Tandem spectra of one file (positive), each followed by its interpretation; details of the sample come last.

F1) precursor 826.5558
184.074  66 <C5H15NO4P+>
341.306  73 <C21H41O3+>
387.290  20
528.309  33
627.532  999 <C41H71O4+>
629.549  21
641.549  134 <C42H73O4+>
653.549  20
768.585  86
ID: Best ion formula, uncertain: C45H81NO10P+. (p = 0.83). tR 6.3 min.

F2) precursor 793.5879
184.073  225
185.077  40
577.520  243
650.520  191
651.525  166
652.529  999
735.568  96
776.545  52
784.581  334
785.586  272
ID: Best ion formula, uncertain: C46H83NO7P+. What was isolated is the M+1 isotope of that ion. (p = 0.60). tR 6.3 min.

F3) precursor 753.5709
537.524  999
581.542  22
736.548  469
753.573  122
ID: Neutral losses: NH3 to 736.548. Ranked ion formulas (unconfirmed): C41H77N4O8+ (score 0.34, explains 100%); C46H77N2O6+ (score 0.09, explains 100%); C39H78N4NaO8+ (score 0.08, explains 100%). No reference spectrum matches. tR 6.3 min.

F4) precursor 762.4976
102.055  23
164.009  23
184.073  518
185.075  94
186.078  108
562.523  31
563.539  271
577.519  999
621.489  217
704.557  27
719.461  120 <C39H69NaO8P+ (loss of C2H5N)>
740.553  22
ID: Likely the lipid PE 36:4 (C41H74NO8P, [M+Na]+). Another ion of the same compound would help confirm this. (p = 0.84). tR 6.3 min.

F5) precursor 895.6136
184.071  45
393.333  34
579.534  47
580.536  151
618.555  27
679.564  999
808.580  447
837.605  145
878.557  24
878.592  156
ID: Best ion formula, uncertain: C48H88NaO13+. Another ion of the same compound would help confirm this. (p = 0.59). tR 6.4 min.

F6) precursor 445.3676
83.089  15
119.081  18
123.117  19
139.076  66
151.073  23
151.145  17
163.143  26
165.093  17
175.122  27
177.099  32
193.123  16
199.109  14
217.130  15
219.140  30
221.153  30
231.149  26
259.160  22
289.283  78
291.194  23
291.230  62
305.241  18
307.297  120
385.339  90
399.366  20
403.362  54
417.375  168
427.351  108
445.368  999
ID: Best ion formula, uncertain: C29H49O3+. tR 6.6 min.

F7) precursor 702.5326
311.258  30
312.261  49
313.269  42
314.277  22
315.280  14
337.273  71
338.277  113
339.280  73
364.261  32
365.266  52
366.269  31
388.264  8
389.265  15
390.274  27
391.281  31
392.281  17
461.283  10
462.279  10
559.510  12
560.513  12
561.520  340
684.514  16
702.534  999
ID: Best ion formula, uncertain: C39H75NO7P+. What was isolated is the M+2 isotope of that ion. (p = 0.86). tR 6.7 min.

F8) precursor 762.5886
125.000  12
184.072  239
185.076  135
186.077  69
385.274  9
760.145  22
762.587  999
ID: Best ion formula, uncertain: C42H83NO8P+. What was isolated is the M+2 isotope of that ion. (p = 0.54). tR 6.7 min.

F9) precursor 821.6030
184.073  199 <C5H15NO4P+>
185.076  29
605.550  999
680.560  33
763.597  47
804.574  185 <C43H83NO10P+ (loss of NH3)>
ID: Best ion formula, uncertain: C43H86N2O10P+. Another ion of the same compound would help confirm this. (p = 0.63). tR 6.7 min.

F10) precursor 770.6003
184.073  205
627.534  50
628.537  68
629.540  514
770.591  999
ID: Likely the lipid PC O-36:4 (C44H82NO7P, [M+H]+). What was isolated is the M+2 isotope of that ion. (p = 0.73). tR 6.7 min.

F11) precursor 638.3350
223.049  33
271.203  29
279.113  30
283.262  86 <C18H35O2+>
311.295  122 <C20H39O2+>
335.174  40 <C12H33O6P2+>
453.120  62 <C21H27O7P2+>
509.185  186 <C25H35O7P2+>
523.456  22
565.247  160 <C29H43O7P2+ (loss of C4H11N)>
621.310  999 <C33H51O7P2+ (loss of NH3)>
638.337  246 <precursor>
ID: Best ion formula, uncertain: C33H54NO7P2+. (p = 0.59). tR 6.9 min.
Ranked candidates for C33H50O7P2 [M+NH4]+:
CC(C)(C)c1ccc(OP2OCC3(CO2)COP(=O)(Oc2ccc(C(C)(C)C)cc2C(C)(C)C)OC3)c(C(C)(C)C)c1: 0.39
other: 0.61

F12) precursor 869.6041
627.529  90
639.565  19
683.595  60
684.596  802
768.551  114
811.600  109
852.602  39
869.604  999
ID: A weak lead: PS 42:4, C48H86NO10P, [M+H]+. What was isolated is the M+1 isotope of that ion. (p = 0.56). tR 6.9 min.

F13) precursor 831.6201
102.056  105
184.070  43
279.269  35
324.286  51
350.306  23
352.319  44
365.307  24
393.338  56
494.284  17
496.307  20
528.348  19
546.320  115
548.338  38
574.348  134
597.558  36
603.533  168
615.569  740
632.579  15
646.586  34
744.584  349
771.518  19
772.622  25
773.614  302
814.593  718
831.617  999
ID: Neutral losses: NH3 to 814.593. Low-mass fragments fit 102.056 C4H8NO2+. No confident formula. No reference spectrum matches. tR 7.0 min.

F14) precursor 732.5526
184.073  339 <C5H15NO4P+>
591.533  999 <C38H71O4+>
ID: Composition C40H79NO8P+; not identified further. (p = 0.94). tR 7.0 min.

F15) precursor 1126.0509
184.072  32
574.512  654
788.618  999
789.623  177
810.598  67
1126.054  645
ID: Best ion formula, uncertain: C70H138N2NaO6+. Another ion of the same compound would help confirm this. Some main peaks are unassigned, so the spectrum may be mixed. tR 7.1 min.

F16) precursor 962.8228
184.074  48 <C12H10NO+>
207.100  57 <C12H15O3+>
473.398  999 <C31H53O3+>
490.424  730 <C31H56NO3+>
603.594  90
685.603  225
685.631  103
720.562  62
788.590  50
788.635  155
789.612  496
790.606  112
790.633  78 <C51H84NO5+>
790.652  47
927.651  20
927.698  67
944.703  31
945.620  20
945.649  34
945.680  20
945.711  109
945.746  20
962.826  197 <precursor>
ID: [2M+NH4]+ of C31H52O3; probably alpha-TOCHOPHERYL ACETATE, CC(=O)Oc1c(C)c(C)c2c(c1C)CCC(C)(CCCC(C)CCCC(C)CCCC(C)C)O2 or a near isomer. Another ion of the same compound would help confirm this. (p = 0.70). tR 7.2 min.

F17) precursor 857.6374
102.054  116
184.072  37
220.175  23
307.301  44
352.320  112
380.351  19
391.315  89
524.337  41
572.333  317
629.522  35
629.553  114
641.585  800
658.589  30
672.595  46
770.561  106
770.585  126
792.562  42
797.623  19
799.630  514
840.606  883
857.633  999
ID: Neutral losses: NH3 to 840.606. Low-mass fragments fit 102.054 C4H8NO2+. No confident formula. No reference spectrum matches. tR 7.2 min.

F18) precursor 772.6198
184.073  181 <C5H15NO4P+>
504.343  8
631.565  322 <C41H75O4+>
772.614  999 <precursor>
ID: A weak lead: PC O-36:2, C44H86NO7P, [M+H]+. (p = 0.53). tR 7.5 min.

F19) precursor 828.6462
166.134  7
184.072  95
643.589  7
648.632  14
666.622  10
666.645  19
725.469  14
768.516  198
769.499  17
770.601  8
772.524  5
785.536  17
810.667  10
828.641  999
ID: Best ion formula, uncertain: C47H91NO8P+. tR 7.6 min.

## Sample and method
Run type: pooled QC
Data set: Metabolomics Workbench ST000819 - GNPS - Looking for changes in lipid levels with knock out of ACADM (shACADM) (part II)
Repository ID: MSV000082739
